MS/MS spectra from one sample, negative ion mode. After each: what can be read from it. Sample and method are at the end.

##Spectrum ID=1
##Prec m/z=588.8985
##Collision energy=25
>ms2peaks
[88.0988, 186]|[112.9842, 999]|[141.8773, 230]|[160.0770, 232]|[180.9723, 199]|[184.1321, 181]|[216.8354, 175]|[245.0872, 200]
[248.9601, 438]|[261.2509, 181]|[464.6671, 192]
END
Reads as inorganic or metal-containing ion. Retention time: 12.6 min.

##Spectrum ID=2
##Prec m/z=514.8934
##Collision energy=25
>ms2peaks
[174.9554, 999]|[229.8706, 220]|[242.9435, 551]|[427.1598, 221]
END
Reads as inorganic or metal-containing ion. Retention time: 12.6 min.

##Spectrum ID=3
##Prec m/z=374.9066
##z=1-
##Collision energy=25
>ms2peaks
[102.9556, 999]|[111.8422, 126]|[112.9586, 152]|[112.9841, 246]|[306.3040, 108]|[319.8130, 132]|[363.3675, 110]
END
Reads as inorganic or metal-containing ion. Retention time: 12.6 min.

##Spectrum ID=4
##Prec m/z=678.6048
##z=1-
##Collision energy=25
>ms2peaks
[112.0401, 159] "C5H6NO2-"|[141.0231, 145]|[164.9593, 148]|[320.8819, 144]|[378.3766, 251]|[580.5249, 279]|[580.6033, 260] "C38H78NO2- loss of C4H2O3"|[632.5991, 999] "C41H78NO3- loss of CH2O2"
[632.7792, 153]|[643.8096, 175]
END
Ion formula probably C42H80NO5-. Retention time: 12.6 min.

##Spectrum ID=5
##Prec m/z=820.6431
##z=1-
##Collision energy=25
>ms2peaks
[80.9637, 203]|[140.0195, 181] "C2H6NO6-"|[255.2325, 710] "C16H31O2-"|[283.2636, 999] "C18H35O2-"|[353.0286, 210]|[392.0183, 209]|[543.4438, 233]|[760.6191, 552]
END
Tentatively the lipid PC O-36:0 (C44H90NO7P, [M+HCOO]-). Retention time: 12.6 min.

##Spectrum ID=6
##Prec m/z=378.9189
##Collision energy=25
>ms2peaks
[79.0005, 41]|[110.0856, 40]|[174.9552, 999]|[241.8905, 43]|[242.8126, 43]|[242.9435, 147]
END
Reads as inorganic or metal-containing ion. Retention time: 12.6 min.

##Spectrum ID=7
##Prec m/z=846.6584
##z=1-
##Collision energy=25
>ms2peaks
[257.8060, 122]|[281.2477, 651] "C18H33O2-"|[309.2804, 999] "C20H37O2-"|[337.3126, 587]|[446.0550, 121]|[638.6215, 136]|[786.6417, 911]
END
Tentatively the lipid PC O-38:1 (C46H92NO7P, [M+HCOO]-). Retention time: 12.5 min.

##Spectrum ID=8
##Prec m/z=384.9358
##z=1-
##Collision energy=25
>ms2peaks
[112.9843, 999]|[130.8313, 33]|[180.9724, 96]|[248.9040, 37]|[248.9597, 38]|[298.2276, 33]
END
Likely salt cluster ion: C6O6F9Na2-. Retention time: 12.5 min.

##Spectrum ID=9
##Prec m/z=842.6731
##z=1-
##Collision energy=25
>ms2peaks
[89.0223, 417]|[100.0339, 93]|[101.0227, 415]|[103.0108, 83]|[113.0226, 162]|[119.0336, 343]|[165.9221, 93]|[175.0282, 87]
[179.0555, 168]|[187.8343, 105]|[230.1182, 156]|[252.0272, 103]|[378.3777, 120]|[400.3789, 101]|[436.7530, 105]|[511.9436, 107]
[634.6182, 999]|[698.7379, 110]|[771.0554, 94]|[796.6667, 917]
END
Ion formula probably C48H92NO10-. This scan alone may not settle the call. Retention time: 12.6 min.

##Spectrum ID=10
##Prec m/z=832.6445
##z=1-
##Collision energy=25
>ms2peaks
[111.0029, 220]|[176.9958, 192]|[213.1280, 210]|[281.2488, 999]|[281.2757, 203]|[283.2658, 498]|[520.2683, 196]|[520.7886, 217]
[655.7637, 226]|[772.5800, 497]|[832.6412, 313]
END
Ion formula probably C46H91NO9P-. The spectrum may be mixed. Retention time: 12.6 min.

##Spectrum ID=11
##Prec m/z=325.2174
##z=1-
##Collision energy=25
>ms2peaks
[104.0360, 44]|[149.0965, 87] "C10H13O-"|[163.1124, 111] "C11H15O-"|[278.8373, 45]|[325.2174, 999] "C22H29O2- (precursor)"
END
Ion formula probably C22H29O2-. Retention time: 12.6 min.

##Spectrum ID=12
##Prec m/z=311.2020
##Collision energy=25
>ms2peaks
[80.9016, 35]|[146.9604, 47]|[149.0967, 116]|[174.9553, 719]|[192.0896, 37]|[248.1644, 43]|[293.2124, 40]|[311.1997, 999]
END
Ion formula probably C21H27O2-. Retention time: 12.6 min.

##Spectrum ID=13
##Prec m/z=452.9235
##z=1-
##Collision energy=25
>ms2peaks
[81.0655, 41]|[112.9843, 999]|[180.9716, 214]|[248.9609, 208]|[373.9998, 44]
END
Reads as inorganic or metal-containing ion. Retention time: 12.5 min.

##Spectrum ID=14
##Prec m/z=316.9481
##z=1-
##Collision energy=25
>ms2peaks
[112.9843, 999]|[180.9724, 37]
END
Reads as inorganic or metal-containing ion. Retention time: 12.6 min.

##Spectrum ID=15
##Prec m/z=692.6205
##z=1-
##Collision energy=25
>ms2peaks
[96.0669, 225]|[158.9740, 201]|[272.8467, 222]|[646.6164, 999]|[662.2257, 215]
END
The ion is C43H82NO5-. Retention time: 12.5 min.

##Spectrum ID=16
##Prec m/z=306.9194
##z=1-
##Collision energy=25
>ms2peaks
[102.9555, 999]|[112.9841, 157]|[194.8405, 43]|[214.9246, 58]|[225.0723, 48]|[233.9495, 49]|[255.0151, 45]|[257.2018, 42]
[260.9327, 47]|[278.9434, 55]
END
Reads as inorganic or metal-containing ion. Retention time: 12.6 min.

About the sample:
Instrument: Thermo Q Exactive Orbitrap
Run type: pooled QC
Method: negative ion mode
Run details: material: Renal cancer cells (RCC4); chromatography: Reversed phase; ACQUITY UPLC CSH C18 (150 x 2.1mm,1.7um); sample source: Renal cancer cells (RCC4) Factor Value[Ion
Project: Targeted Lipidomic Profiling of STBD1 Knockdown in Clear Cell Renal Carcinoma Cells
